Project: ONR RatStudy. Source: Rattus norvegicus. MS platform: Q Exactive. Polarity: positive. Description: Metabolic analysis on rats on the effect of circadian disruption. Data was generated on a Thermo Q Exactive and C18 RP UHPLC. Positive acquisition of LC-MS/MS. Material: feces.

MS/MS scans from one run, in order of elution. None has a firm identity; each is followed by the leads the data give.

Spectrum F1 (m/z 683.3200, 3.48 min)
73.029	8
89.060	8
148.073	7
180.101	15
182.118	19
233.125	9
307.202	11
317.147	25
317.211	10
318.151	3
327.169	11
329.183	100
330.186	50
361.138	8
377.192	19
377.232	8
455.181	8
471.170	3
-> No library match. No confident formula. Fragments with one fitting formula: 89.060 C4H9O2+, 73.029 C3H5O2+.

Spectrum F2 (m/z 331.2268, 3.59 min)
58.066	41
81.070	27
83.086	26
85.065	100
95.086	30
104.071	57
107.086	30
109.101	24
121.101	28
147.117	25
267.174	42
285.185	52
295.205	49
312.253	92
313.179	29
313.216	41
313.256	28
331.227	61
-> C21H31O3+; most likely C21H30O3 as [M+H]+. No structure assigned.
Annotated peaks: 81.070: C6H9+; 83.086: C6H11+; 85.065: C5H9O+; 95.086: C7H11+; 107.086: C8H11+; 109.101: C8H13+; 147.117: C11H15+ (C10H16O3 lost); 267.174: C19H23O+ (C2H8O2 lost); 285.185: C19H25O2+ (C2H6O lost); 295.205: C21H27O+ (2 H2O lost); 313.216: C21H29O2+ (H2O lost); 331.227: precursor

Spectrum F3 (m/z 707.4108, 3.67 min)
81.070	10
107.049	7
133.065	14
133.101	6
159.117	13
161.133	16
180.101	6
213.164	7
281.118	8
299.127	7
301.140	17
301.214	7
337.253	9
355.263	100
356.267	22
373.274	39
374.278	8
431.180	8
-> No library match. No confident formula. Fragments with one fitting formula: 161.133 C12H17+, 159.117 C12H15+, 81.070 C6H9+.

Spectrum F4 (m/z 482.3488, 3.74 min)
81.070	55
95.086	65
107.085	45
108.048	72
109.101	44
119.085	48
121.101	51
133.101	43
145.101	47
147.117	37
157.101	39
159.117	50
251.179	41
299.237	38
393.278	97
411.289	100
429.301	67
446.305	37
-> C27H48NO6+; most likely C27H44O6 as [M+NH4]+. No structure assigned. A better scan would help confirm this.
Annotated peaks: 81.070: C6H9+; 95.086: C7H11+; 107.085: C8H11+; 109.101: C8H13+; 119.085: C9H11+; 145.101: C11H13+; 147.117: C11H15+; 157.101: C12H13+; 159.117: C12H15+; 251.179: C19H23+; 393.278: C27H37O2+ (H11NO4 lost); 411.289: C27H39O3+ (H9NO3 lost); 429.301: C27H41O4+ (2 H2O + NH3 lost); 446.305: C27H42O5+•

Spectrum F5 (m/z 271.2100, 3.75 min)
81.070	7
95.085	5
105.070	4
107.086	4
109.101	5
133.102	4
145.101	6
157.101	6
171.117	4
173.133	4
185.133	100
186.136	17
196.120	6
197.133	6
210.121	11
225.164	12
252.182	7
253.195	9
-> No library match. No confident formula. Fragments with one fitting formula: 95.085 C7H11+, 81.070 C6H9+.

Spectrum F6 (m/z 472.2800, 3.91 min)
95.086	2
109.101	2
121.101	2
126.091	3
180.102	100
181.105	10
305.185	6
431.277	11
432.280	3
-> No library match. Formula candidates: C26H38N3O5+ (score 0.15, explains 90%).

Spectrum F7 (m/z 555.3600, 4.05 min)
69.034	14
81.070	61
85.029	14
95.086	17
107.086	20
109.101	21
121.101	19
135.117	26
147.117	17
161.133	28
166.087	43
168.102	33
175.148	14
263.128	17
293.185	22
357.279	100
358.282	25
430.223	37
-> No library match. Formula candidates: C27H52N2NaO8+ (score 0.14, explains 94%). Fragments with one fitting formula: 161.133 C12H17+, 147.117 C11H15+, 135.117 C10H15+, 109.101 C8H13+, 107.086 C8H11+, 95.086 C7H11+, 85.029 C4H5O2+, 81.070 C6H9+.

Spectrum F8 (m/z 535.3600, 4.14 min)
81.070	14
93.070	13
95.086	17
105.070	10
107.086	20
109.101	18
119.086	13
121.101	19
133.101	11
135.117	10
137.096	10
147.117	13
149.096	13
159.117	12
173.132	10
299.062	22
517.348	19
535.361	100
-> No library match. No confident formula. Precursor loses H2O to 517.348. Fragments with one fitting formula: 173.132 C13H17+, 159.117 C12H15+, 147.117 C11H15+, 135.117 C10H15+, 119.086 C9H11+, 109.101 C8H13+, 107.086 C8H11+, 105.070 C8H9+, 95.086 C7H11+, 93.070 C7H9+, 81.070 C6H9+.

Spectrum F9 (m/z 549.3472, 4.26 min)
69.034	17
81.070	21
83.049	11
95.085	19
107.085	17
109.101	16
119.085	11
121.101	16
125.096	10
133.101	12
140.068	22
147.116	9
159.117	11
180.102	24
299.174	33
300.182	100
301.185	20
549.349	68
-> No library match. No confident formula. Fragments with one fitting formula: 159.117 C12H15+, 147.116 C11H15+, 119.085 C9H11+, 109.101 C8H13+, 107.085 C8H11+, 95.085 C7H11+, 81.070 C6H9+.

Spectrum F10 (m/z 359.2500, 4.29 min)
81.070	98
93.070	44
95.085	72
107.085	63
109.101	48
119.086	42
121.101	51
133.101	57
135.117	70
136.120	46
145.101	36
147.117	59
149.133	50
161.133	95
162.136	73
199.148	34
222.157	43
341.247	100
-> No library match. No confident formula. Fragments with one fitting formula: 161.133 C12H17+, 149.133 C11H17+, 147.117 C11H15+, 145.101 C11H13+, 135.117 C10H15+, 119.086 C9H11+, 109.101 C8H13+, 107.085 C8H11+, 95.085 C7H11+, 93.070 C7H9+, 81.070 C6H9+.

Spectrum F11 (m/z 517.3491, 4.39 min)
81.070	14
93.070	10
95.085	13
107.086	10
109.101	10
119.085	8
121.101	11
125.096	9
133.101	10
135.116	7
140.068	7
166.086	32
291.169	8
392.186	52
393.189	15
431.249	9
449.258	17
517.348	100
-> C29H50NaO6+; most likely C29H50O6 as [M+Na]+. No structure assigned. A better scan would help confirm this.
Annotated peaks: 81.070: C6H9+; 93.070: C7H9+; 95.085: C7H11+; 107.086: C8H11+; 109.101: C8H13+; 119.085: C9H11+; 125.096: C8H13O+; 135.116: C10H15+; 517.348: precursor
Ranked candidates for C29H50O6 [M+Na]+: 28-homobrassinolide, CCC(C(C)C)C(O)C(O)C(C)C1CCC2C3COC(=O)C4CC(O)C(O)CC4(C)C3CCC12C (0.09); CC(C(O)C(O)C(C)C(C)(C)C)C1CCC2C3COC(=O)C4CC(O)C(O)CC4(C)C3CCC12C (0.04); none of these (0.87)

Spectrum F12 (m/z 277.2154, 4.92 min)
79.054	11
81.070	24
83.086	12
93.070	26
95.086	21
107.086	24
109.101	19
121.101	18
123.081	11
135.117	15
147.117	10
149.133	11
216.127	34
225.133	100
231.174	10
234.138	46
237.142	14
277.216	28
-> Composition C18H29O2+; not identified further.
Annotated peaks: 79.054: C6H7+ (C12H22O2 lost); 81.070: C6H9+ (C12H20O2 lost); 83.086: C6H11+ (C12H18O2 lost); 93.070: C7H9+ (C11H20O2 lost); 95.086: C7H11+ (C11H18O2 lost); 107.086: C8H11+ (C10H18O2 lost); 109.101: C8H13+ (C10H16O2 lost); 123.081: C8H11O+ (C10H18O lost); 135.117: C10H15+ (C8H14O2 lost); 147.117: C11H15+ (C7H14O2 lost); 149.133: C11H17+ (C7H12O2 lost); 231.174: C16H23O+ (C2H6O lost); 277.216: precursor

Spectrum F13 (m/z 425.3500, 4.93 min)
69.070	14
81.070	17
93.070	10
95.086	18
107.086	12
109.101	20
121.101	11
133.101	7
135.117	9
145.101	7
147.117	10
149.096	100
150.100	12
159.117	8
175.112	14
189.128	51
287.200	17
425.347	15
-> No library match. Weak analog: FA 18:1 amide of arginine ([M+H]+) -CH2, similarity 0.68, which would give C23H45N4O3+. Formula candidates: C28H45N2O+ (score 0.08, explains 90%). Fragments with one fitting formula: 159.117 C12H15+, 147.117 C11H15+, 145.101 C11H13+, 135.117 C10H15+, 109.101 C8H13+, 107.086 C8H11+, 95.086 C7H11+, 93.070 C7H9+, 81.070 C6H9+, 69.070 C5H9+.

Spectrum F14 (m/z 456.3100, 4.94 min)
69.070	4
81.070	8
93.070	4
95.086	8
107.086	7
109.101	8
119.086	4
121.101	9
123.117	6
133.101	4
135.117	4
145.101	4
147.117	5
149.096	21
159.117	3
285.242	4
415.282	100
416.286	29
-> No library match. Formula candidates: C28H42NO4+ (score 0.56, explains 91%). If C28H42NO4+: fragment formulas: 415.282 C26H39O4+, 149.096 C10H13O+, 147.117 C11H15+, 135.117 C10H15+, 123.117 C9H15+, 119.086 C9H11+, 109.101 C8H13+, 107.086 C8H11+, 95.086 C7H11+, 81.070 C6H9+.

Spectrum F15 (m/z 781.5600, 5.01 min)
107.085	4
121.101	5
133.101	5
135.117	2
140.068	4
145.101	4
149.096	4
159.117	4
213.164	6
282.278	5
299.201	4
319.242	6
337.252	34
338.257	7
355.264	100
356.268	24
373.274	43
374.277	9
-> Best ion formula, uncertain: C48H77O8+. This ion alone may not settle the call.
Annotated peaks: 145.101: C11H13+; 159.117: C12H15+; 213.164: C16H21+; 319.242: C24H31+; 337.252: C24H33O+; 355.264: C24H35O2+; 373.274: C24H37O3+

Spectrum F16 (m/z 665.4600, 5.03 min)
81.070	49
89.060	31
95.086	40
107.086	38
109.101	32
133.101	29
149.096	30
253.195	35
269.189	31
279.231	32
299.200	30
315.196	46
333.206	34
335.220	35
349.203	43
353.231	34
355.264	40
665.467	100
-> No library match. Formula candidates: C38H65O9+ (score 0.25, explains 100%). Fragments with one fitting formula: 109.101 C8H13+, 107.086 C8H11+, 95.086 C7H11+, 89.060 C4H9O2+, 81.070 C6H9+. Often a marker: 89.060 (polyethylene glycol unit); isomers are possible.

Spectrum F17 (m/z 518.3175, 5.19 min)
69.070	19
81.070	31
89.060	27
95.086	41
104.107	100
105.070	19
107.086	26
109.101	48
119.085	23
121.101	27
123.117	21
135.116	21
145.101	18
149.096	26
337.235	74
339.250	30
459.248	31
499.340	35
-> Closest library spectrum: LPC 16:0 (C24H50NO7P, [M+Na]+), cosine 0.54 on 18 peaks; too weak to name it. No confident formula. Fragments with one fitting formula: 145.101 C11H13+, 135.116 C10H15+, 123.117 C9H15+, 119.085 C9H11+, 109.101 C8H13+, 107.086 C8H11+, 105.070 C8H9+, 104.107 C5H14NO+, 95.086 C7H11+, 89.060 C4H9O2+, 81.070 C6H9+, 69.070 C5H9+. Often a marker: 104.107 (choline), 89.060 (polyethylene glycol unit); isomers are possible.

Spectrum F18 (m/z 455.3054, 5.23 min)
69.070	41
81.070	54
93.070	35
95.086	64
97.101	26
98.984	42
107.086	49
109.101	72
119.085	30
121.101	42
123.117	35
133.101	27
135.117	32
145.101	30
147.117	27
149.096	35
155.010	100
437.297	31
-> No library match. Formula candidates: C22H49O5P2+ (score 0.12, explains 100%). Precursor loses H2O to 437.297. Fragments with one fitting formula: 147.117 C11H15+, 145.101 C11H13+, 135.117 C10H15+, 123.117 C9H15+, 119.085 C9H11+, 109.101 C8H13+, 107.086 C8H11+, 97.101 C7H13+, 95.086 C7H11+, 93.070 C7H9+, 81.070 C6H9+, 69.070 C5H9+.

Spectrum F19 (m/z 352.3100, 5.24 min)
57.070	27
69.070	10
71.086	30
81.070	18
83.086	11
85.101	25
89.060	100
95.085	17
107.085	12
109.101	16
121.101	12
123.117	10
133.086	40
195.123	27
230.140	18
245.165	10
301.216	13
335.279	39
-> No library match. No confident formula. Fragments with one fitting formula: 123.117 C9H15+, 109.101 C8H13+, 107.085 C8H11+, 95.085 C7H11+, 89.060 C4H9O2+, 85.101 C6H13+, 83.086 C6H11+, 81.070 C6H9+, 71.086 C5H11+, 69.070 C5H9+, 57.070 C4H9+. Often a marker: 89.060 (polyethylene glycol unit); isomers are possible.

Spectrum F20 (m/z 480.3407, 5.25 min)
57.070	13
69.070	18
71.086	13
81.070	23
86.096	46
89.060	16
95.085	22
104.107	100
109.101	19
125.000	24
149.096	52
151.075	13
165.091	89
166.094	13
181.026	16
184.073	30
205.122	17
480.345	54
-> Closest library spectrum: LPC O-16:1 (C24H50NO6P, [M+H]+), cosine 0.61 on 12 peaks; too weak to name it. Formula candidates: C26H46N3O5+ (score 0.14, explains 92%). Fragments with one fitting formula: 109.101 C8H13+, 104.107 C5H14NO+, 95.085 C7H11+, 89.060 C4H9O2+, 86.096 C5H12N+, 81.070 C6H9+, 71.086 C5H11+, 69.070 C5H9+, 57.070 C4H9+. Often a marker: 104.107 (choline), 89.060 (polyethylene glycol unit); isomers are possible.

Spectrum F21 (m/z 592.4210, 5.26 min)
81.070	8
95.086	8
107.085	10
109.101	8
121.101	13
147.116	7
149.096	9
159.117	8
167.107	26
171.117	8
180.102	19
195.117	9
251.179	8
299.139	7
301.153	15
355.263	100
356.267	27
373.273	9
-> C34H58NO7+; most likely C34H54O7 as [M+NH4]+. No structure assigned.
Annotated peaks: 81.070: C6H9+; 95.086: C7H11+; 107.085: C8H11+; 109.101: C8H13+; 147.116: C11H15+; 149.096: C10H13O+; 159.117: C12H15+; 167.107: C10H15O2+; 171.117: C13H15+; 180.102: C10H14NO2+; 195.117: C15H15+; 251.179: C19H23+; 301.153: C14H23NO6+•; 355.263: C24H35O2+; 373.273: C24H37O3+

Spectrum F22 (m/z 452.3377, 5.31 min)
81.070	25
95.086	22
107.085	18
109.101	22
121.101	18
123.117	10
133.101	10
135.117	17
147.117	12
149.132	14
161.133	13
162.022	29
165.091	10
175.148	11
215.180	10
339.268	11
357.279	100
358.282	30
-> C26H46NO5+; most likely C26H42O5 as [M+NH4]+. No structure assigned. Likely class: Steroids and steroid derivatives.
Annotated peaks: 81.070: C6H9+; 95.086: C7H11+; 107.085: C8H11+; 109.101: C8H13+; 123.117: C9H15+; 135.117: C10H15+; 147.117: C11H15+; 149.132: C11H17+; 161.133: C12H17+; 165.091: C10H13O2+; 175.148: C13H19+; 215.180: C16H23+; 339.268: C24H35O+ (C2H11NO4 lost); 357.279: C24H37O2+ (C2H9NO3 lost)
Ranked candidates for C26H42O5 [M+NH4]+: CC(=O)OC1CC2CC(O)CCC2(C)C2CCC3(C)C(C(C)CCC(=O)O)CCC3C12 (0.14); CC(=O)OC1CC2C(CCC3CC(O)CCC32C)C2CCC(C(C)CCC(=O)O)C12C (0.07); CC(=O)OC1CCC2(C)C3CCC4(C)C(C(C)CCC(=O)O)CCC4C3CCC2(O)C1 (0.03); none of these (0.76)

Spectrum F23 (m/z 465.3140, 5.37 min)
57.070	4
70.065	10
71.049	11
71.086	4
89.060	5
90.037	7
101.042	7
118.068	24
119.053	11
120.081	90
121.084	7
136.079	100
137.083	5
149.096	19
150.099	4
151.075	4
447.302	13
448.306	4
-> C26H45N2O3S+; most likely C26H44N2O3S as [M+H]+. No structure assigned. Likely class: Carboxylic acids and derivatives.
Annotated peaks: 57.070: C4H9+; 70.065: C4H8N+; 71.049: C4H7O+; 90.037: C3H8NS+; 101.042: C5H9S+; 118.068: C5H12NS+; 119.053: C5H11OS+; 120.081: C8H10N+; 136.079: C5H14NOS+; 149.096: C10H13O+; 447.302: C26H43N2O2S+ (H2O lost)
Ranked candidates for C26H44N2O3S [M+H]+: CCCCCCCCCCCC(=O)NC(Cc1ccccc1)C(=O)NC(CO)CCSC (in silico) (0.17); none of these (0.83)

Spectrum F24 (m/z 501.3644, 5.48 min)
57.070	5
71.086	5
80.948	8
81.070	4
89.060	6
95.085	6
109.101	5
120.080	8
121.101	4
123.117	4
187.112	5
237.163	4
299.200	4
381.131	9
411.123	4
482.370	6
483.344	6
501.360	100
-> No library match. No confident formula. Fragments with one fitting formula: 123.117 C9H15+, 120.080 C8H10N+, 109.101 C8H13+, 95.085 C7H11+, 89.060 C4H9O2+, 81.070 C6H9+, 71.086 C5H11+, 57.070 C4H9+. Often a marker: 120.080 (phenylalanine immonium), 89.060 (polyethylene glycol unit); isomers are possible.

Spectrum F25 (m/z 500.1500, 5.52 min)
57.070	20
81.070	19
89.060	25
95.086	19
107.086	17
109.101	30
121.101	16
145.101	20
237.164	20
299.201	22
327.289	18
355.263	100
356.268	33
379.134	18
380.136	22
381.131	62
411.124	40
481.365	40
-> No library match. No confident formula. Fragments with one fitting formula: 145.101 C11H13+, 109.101 C8H13+, 107.086 C8H11+, 95.086 C7H11+, 89.060 C4H9O2+, 81.070 C6H9+, 57.070 C4H9+. Often a marker: 89.060 (polyethylene glycol unit); isomers are possible.
